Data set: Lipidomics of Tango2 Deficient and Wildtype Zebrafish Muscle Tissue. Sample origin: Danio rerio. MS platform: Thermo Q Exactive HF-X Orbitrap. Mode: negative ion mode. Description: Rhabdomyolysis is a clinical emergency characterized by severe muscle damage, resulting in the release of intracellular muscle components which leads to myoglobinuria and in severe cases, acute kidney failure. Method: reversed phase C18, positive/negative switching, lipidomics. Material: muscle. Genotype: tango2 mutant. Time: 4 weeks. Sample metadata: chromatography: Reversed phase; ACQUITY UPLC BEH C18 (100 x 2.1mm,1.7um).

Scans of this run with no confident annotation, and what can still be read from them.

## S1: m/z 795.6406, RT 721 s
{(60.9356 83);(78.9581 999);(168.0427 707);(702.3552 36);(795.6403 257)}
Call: Best ion formula, uncertain: C46H88N2O6P-. Another ion of the same compound would help confirm this.

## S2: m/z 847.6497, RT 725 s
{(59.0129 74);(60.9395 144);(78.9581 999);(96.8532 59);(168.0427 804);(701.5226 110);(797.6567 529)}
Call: Best ion formula, uncertain: C47H93ClN2O6P-.

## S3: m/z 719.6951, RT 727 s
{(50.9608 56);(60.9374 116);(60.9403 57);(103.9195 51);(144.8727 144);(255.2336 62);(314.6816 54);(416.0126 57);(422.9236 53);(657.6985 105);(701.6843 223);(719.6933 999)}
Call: Best ion formula, uncertain: C47H91O4-.

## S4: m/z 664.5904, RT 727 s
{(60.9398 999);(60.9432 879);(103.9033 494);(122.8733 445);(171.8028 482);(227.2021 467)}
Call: Best ion formula, uncertain: C41H78NO5-. A better scan would help confirm this. Much of the strong signal is not assigned to this ion.

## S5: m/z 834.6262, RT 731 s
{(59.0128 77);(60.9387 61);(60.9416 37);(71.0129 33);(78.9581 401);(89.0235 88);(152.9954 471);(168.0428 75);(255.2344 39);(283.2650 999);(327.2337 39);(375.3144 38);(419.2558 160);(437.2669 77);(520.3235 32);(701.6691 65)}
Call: Ion formula C45H89NO10P-; adduct and structure open. A better scan would help confirm this. The spectrum may be mixed.

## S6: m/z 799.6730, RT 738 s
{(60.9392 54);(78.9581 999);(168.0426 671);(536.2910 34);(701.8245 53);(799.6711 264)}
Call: Best ion formula, uncertain: C46H92N2O6P-. Another ion of the same compound would help confirm this.

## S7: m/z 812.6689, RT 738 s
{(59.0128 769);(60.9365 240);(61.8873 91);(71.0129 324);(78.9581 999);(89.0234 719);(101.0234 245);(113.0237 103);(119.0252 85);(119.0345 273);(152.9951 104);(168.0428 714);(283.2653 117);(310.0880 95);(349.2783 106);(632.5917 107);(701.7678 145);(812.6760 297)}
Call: Best ion formula, uncertain: C47H90NO9-.

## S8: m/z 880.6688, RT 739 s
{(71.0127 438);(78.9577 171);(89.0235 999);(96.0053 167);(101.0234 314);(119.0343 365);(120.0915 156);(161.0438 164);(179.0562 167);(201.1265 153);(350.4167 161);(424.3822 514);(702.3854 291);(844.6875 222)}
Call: Best ion formula, uncertain: C48H95ClNO10-. Another ion of the same compound would help confirm this.

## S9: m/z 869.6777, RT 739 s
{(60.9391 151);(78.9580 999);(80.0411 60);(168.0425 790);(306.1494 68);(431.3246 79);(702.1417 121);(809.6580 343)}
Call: Best ion formula, uncertain: C49H94N2O8P-. Another ion of the same compound would help confirm this.

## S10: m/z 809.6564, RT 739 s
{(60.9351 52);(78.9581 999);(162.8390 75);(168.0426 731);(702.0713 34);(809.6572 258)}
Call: Best ion formula, uncertain: C47H90N2O6P-. Another ion of the same compound would help confirm this.

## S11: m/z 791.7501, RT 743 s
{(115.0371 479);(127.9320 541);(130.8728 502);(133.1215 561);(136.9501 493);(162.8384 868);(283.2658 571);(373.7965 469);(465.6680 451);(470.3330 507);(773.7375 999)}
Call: Ion formula C51H99O5-; adduct and structure open. A better scan would help confirm this. Much of the strong signal is not assigned to this ion.

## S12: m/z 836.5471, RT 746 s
{(60.9403 132);(78.9581 508);(119.9632 43);(128.8256 44);(147.1109 52);(152.9955 495) "C3H6O5P-";(168.0423 152);(283.2318 60);(283.2650 999) "C18H35O2-";(284.2711 51);(285.2604 54) "C21H33-";(329.2471 85);(419.2580 222) "C21H40O6P-";(437.2654 81);(482.8674 57);(702.2426 84);(786.6566 87)}
Call: Ion formula C46H79NO10P-; adduct and structure open. Likely class: Glycerophospholipids. A better scan would help confirm this.

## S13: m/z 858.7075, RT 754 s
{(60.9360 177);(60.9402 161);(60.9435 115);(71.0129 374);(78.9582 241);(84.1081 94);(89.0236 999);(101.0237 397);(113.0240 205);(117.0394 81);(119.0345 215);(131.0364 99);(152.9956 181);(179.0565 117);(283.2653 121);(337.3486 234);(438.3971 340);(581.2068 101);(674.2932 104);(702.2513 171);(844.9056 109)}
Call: Best ion formula, uncertain: C49H96NO10-. Another ion of the same compound would help confirm this.

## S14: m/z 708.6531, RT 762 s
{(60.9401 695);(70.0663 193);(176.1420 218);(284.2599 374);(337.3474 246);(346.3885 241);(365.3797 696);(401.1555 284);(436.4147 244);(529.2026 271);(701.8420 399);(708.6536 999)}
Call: Best ion formula, uncertain: C44H86NO5-.

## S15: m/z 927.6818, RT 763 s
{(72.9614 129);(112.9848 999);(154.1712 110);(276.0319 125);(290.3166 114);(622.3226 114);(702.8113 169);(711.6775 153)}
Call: Best ion formula, uncertain: C49H97N2NaO10P-. Another ion of the same compound would help confirm this.

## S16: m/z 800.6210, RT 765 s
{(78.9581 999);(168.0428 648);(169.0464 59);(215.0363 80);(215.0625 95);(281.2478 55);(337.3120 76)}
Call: Ion formula C45H87NO8P-; adduct and structure open. A better scan would help confirm this. The spectrum may be mixed.

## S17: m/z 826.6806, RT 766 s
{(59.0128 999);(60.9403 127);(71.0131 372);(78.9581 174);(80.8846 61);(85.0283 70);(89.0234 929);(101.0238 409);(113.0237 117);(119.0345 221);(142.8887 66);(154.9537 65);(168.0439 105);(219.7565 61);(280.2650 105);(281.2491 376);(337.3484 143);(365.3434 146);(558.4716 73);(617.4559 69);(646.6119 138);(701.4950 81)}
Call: Best ion formula, uncertain: C48H92NO9-. Another ion of the same compound would help confirm this.

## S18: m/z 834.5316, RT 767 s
{(60.9385 47);(60.9416 98);(78.9582 253);(96.9688 51);(128.0804 43);(152.9955 388);(160.0124 49);(160.8419 50);(223.2569 43);(283.2652 999) "C18H35O2-";(301.7049 81);(327.2334 60);(419.2568 145) "C21H40O6P-";(657.7783 47)}
Call: Tentatively the lipid PS 40:6 (C46H78NO10P, [M-H]-). This spectrum alone may not be enough to confirm it.

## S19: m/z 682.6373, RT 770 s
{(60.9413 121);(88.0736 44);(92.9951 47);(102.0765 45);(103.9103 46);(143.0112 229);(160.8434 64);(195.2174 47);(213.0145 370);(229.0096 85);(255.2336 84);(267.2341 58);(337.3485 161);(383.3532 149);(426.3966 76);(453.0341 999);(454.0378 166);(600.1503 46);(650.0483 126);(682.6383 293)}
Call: Ion formula C42H84NO5-; adduct and structure open. A better scan would help confirm this. Much of the strong signal is not assigned to this ion. The spectrum may be mixed.

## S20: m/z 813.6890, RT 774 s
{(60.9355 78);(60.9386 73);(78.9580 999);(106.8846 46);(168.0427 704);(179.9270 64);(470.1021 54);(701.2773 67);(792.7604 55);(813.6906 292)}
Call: Best ion formula, uncertain: C47H94N2O6P-.

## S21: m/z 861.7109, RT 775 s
{(60.9441 262);(65.0067 118);(78.9582 162);(105.8901 103);(186.9458 140);(213.0149 266);(215.0379 999);(215.0645 900);(281.7171 101);(301.7039 240);(460.3809 136) "C29H50NO3-";(571.8875 126);(680.3571 125);(700.0866 129)}
Call: Best ion formula, uncertain: C48H98N2O8P-. A better scan would help confirm this. The spectrum may be mixed.

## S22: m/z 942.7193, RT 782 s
{(78.9582 76);(94.0496 50);(94.9112 61);(281.2490 999) "C18H33O2-";(301.7065 106);(309.2798 67) "C20H37O2-";(360.2422 65) "C18H34NO6-";(365.3437 71) "C24H45O2-";(393.3763 322) "C26H49O2-";(555.7611 58);(702.5477 119) "C39H77NO7P-"}
Call: C53H101NO10P-; most likely C52H100NO8P as [M+HCOO]-. No structure assigned. Likely class: Glycerophospholipids. A better scan would help confirm this.
